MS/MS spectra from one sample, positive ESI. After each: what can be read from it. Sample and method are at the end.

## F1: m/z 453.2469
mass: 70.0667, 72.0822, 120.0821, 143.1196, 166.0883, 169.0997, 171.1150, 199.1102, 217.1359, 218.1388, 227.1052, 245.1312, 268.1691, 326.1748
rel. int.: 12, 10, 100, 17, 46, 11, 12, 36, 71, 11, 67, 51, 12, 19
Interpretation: Ion formula probably C23H34N4NaO4+. Another ion of the same compound would help confirm this. Retention 277 s.

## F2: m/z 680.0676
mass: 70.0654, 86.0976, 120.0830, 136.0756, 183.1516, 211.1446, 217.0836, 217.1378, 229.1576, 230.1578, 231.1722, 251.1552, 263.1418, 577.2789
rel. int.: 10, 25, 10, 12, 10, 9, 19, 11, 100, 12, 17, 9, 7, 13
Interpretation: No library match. Formula: undetermined. Small ions: 70.0654 C4H8N+. Retention 279 s.

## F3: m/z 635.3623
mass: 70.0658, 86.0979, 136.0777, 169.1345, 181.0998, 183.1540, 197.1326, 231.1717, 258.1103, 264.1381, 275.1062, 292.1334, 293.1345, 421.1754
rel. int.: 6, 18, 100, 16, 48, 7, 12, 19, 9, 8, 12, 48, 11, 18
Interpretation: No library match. Formula: undetermined. Small ions: 169.1345 C9H17N2O+, 70.0658 C4H8N+. Retention 292 s.

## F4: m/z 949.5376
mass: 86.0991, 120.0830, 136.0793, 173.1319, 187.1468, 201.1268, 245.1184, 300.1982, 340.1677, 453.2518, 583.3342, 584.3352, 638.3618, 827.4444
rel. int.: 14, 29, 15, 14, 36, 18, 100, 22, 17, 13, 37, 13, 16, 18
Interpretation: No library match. Formula: undetermined. Small ions: 173.1319 C13H17+. Retention 319 s.

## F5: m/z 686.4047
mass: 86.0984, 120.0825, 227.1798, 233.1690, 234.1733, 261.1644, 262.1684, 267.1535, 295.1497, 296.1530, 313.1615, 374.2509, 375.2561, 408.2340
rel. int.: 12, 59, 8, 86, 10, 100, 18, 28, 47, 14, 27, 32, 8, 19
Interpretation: Ion formula probably C38H52N7O5+. Retention 323 s.
Annotated peaks: m/z 374.2509 C15H32N7O4+ | m/z 313.1615 C12H21N6O4+ | m/z 295.1497 C23H19+ | m/z 261.1644 C20H21+ | m/z 227.1798 C17H23+
Chance of each structure: CCC(C)C(N)C(=O)NC(Cc1ccccc1)C(=O)NC(Cc1ccccc1)C(=O)NC(Cc1ccccc1)C(=O)N1CCCC1C(N)=O as [M+NH4]+ (0.19) | CC(C)C(NC(=O)C(Cc1ccccc1)NC(=O)C(N)Cc1ccccc1)C(=O)NC(Cc1ccccc1)C(=O)NC(CCCCN)C(N)=O as [M+H]+ (0.03) | other (0.78)

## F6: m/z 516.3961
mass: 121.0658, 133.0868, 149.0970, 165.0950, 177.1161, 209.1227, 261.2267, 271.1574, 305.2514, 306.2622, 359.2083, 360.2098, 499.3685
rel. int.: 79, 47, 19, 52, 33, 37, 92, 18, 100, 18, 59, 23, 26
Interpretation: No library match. Formula: undetermined. Losses from the precursor: NH3 to 499.3685. Small ions: 149.0970 C10H13O+, 133.0868 C6H13O3+. Retention 476 s.

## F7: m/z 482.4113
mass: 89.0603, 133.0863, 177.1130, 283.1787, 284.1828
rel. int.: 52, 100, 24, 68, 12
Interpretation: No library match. Formula: undetermined. Small ions: 133.0863 C6H13O3+, 89.0603 C4H9O2+. Retention 489 s.

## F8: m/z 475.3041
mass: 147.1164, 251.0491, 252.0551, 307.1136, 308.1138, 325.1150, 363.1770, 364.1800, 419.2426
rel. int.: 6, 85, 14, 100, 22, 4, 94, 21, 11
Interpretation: Ion formula probably C26H44NaO6+. Another ion of the same compound would help confirm this. Retention 499 s.

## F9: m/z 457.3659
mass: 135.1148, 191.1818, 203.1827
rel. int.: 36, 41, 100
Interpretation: Ion formula probably C30H49O3+. This scan alone may not settle the call. Retention 509 s.

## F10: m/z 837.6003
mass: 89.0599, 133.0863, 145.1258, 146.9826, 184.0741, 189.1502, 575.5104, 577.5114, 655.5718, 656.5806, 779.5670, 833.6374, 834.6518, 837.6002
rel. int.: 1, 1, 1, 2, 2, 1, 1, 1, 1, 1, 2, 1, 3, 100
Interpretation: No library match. Formula: undetermined. Small ions: 133.0863 C6H13O3+, 89.0599 C4H9O2+. Retention 540 s.

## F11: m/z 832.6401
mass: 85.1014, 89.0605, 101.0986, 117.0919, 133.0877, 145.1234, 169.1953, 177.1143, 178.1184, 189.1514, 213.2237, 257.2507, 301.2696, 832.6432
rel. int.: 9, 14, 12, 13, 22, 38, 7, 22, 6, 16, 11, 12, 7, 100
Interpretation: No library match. Formula: undetermined. Small ions: 169.1953 C12H25+, 117.0919 C6H13O2+, 89.0605 C4H9O2+, 85.1014 C6H13+. Retention 541 s.

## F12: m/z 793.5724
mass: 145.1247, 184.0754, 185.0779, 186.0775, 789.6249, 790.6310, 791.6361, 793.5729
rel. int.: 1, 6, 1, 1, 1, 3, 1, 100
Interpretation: Ion formula probably C41H82N2O10P+. Another ion of the same compound would help confirm this. Retention 543 s.

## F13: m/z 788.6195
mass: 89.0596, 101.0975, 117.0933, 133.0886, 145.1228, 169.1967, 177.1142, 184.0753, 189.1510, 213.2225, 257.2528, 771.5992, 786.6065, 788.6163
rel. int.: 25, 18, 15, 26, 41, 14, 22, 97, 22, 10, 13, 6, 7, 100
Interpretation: Ion C44H87NO8P+, likely [M+H]+ of C44H86NO8P; structure open. Class: Glycerophospholipids. Retention 544 s.
Annotated peaks: m/z 788.6163 precursor | m/z 213.2225 C14H29O+ | m/z 189.1510 C13H19N+• | m/z 184.0753 C12H10NO+ | m/z 145.1228 C8H17O2+

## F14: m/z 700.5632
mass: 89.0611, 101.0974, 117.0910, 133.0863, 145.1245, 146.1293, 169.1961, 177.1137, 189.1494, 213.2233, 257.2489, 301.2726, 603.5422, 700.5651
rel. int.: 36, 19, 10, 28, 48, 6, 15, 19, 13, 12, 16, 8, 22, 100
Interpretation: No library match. Formula: undetermined. Small ions: 169.1961 C12H25+, 133.0863 C6H13O3+. Retention 548 s.

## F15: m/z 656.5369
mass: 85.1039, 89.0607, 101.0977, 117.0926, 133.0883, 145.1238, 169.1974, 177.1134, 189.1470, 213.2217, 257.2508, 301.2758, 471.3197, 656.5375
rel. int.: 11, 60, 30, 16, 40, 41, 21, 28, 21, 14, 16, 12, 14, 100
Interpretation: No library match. Formula: undetermined. Retention 552 s.

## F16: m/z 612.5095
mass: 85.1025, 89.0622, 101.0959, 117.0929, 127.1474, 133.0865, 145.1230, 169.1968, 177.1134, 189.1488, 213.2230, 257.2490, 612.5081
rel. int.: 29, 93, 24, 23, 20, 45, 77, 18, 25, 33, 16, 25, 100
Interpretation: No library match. Formula: undetermined. Small ions: 145.1230 C8H17O2+, 133.0865 C6H13O3+. Retention 555 s.

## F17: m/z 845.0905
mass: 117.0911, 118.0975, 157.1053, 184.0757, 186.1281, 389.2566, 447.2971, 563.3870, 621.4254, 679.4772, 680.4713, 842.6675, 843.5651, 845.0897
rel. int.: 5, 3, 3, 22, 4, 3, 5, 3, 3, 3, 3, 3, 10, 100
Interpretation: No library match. Formula: undetermined. Small ions: 118.0975 C4H12N3O+, 117.0911 C6H13O2+. Retention 634 s.

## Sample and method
Source given for the study: food metagenome
Acquired on: maXis
Method: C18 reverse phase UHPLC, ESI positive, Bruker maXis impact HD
Extract: ethanol-water (19:1)
Setting: solid material, frozen
Material: Cheese_cow_soft_bloomy
Study: GFOP - Food - Beverage - Data set 1
